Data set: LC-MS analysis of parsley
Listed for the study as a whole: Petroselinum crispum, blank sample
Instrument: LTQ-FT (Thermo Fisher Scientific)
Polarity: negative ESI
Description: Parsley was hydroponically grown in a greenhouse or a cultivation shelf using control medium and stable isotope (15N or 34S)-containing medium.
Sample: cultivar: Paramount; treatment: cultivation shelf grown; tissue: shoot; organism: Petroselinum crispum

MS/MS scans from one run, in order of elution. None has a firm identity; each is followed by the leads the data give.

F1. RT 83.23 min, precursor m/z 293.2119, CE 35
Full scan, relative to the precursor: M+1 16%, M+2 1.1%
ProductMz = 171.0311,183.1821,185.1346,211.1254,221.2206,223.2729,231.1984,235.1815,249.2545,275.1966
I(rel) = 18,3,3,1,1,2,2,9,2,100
Ion C18H29O3-, likely [M-H]- of C18H30O3; structure open. Some main peaks are unassigned, so the spectrum may be mixed.

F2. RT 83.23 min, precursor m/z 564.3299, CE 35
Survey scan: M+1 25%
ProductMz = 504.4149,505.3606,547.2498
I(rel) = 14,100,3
Ion formula probably C27H51NO9P-. A better scan would help confirm this.

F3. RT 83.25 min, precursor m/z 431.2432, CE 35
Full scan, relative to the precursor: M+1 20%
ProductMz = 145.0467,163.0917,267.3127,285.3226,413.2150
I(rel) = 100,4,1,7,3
Composition C25H35O6-; not identified further. A better scan would help confirm this. Some main peaks are unassigned, so the spectrum may be mixed.

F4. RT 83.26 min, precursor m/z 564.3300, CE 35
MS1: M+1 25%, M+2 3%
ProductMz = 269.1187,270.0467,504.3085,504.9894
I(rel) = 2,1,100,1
Ion formula probably C27H51NO9P-. Confidence 0.86.
Peaks: 504.3085 C25H47NO7P- (C2H4O2 lost)

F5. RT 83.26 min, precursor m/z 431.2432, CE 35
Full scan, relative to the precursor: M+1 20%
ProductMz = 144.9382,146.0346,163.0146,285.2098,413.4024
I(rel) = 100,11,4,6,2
Composition C25H35O6-; not identified further. A better scan would help confirm this. Some main peaks are unassigned, so the spectrum may be mixed.

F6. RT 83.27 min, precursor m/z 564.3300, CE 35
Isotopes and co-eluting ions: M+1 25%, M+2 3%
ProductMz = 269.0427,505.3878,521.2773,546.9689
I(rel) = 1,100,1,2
Ion formula probably C27H51NO9P-. A better scan would help confirm this. Some main peaks are unassigned, so the spectrum may be mixed.

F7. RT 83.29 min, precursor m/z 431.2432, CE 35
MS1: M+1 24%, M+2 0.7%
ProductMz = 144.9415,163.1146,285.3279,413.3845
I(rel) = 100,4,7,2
Composition C25H35O6-; not identified further. A better scan would help confirm this. Some main peaks are unassigned, so the spectrum may be mixed.

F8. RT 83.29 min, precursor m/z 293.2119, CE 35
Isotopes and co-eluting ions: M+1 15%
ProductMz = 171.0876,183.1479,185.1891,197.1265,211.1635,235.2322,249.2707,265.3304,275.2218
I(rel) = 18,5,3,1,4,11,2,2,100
Composition C18H29O3-; not identified further. A better scan would help confirm this. Some main peaks are unassigned, so the spectrum may be mixed.

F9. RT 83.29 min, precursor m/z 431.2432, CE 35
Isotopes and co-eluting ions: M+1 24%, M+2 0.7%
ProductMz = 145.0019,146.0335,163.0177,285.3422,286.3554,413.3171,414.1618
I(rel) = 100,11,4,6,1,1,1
Composition C25H35O6-; not identified further. A better scan would help confirm this. Some main peaks are unassigned, so the spectrum may be mixed.

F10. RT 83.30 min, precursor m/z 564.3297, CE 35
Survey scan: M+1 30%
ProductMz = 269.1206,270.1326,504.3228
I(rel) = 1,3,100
Ion formula probably C27H51NO9P-. A better scan would help confirm this. Confidence 0.84.

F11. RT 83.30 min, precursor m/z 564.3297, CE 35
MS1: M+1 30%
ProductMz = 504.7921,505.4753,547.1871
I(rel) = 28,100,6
Ion formula probably C27H51NO9P-. A better scan would help confirm this. Some main peaks are unassigned, so the spectrum may be mixed.

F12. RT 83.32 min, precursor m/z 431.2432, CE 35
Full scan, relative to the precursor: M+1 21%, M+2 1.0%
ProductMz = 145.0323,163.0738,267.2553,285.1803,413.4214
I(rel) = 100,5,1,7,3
Composition C25H35O6-; not identified further. A better scan would help confirm this. Some main peaks are unassigned, so the spectrum may be mixed.

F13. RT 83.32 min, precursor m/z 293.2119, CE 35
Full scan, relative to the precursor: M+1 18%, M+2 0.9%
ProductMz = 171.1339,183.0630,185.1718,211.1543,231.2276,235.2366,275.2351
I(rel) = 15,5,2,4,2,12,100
Composition C18H29O3-; not identified further. A better scan would help confirm this. Some main peaks are unassigned, so the spectrum may be mixed.

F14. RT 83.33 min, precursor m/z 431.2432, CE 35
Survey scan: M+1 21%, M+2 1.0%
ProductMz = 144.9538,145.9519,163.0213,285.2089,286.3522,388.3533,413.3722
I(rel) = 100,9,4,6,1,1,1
Composition C25H35O6-; not identified further. A better scan would help confirm this. Some main peaks are unassigned, so the spectrum may be mixed.

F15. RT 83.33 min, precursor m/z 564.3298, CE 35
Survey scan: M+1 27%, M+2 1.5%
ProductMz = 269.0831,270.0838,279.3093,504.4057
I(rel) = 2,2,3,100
Ion formula probably C27H51NO9P-. A better scan would help confirm this. Some main peaks are unassigned, so the spectrum may be mixed.

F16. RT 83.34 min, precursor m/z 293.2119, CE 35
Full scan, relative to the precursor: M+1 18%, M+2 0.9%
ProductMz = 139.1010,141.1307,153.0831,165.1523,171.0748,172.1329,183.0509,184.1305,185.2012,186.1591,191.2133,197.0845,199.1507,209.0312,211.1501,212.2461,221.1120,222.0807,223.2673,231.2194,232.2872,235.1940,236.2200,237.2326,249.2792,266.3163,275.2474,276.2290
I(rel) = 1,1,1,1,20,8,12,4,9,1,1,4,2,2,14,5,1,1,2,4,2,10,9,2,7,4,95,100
Ion formula probably C18H29O3-. Some main peaks are unassigned, so the spectrum may be mixed.

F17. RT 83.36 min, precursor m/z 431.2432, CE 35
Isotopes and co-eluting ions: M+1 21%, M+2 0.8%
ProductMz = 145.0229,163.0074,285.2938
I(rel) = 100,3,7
Composition C25H35O6-; not identified further. A better scan would help confirm this. Some main peaks are unassigned, so the spectrum may be mixed.

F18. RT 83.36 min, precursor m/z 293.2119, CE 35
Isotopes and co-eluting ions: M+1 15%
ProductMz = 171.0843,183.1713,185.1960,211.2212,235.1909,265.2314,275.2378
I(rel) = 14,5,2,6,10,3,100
Ion formula probably C18H29O3-. A better scan would help confirm this. Some main peaks are unassigned, so the spectrum may be mixed.

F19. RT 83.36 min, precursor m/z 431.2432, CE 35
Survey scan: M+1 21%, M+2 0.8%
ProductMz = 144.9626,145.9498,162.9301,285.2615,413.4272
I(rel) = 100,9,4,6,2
Composition C25H35O6-; not identified further. A better scan would help confirm this. Some main peaks are unassigned, so the spectrum may be mixed.
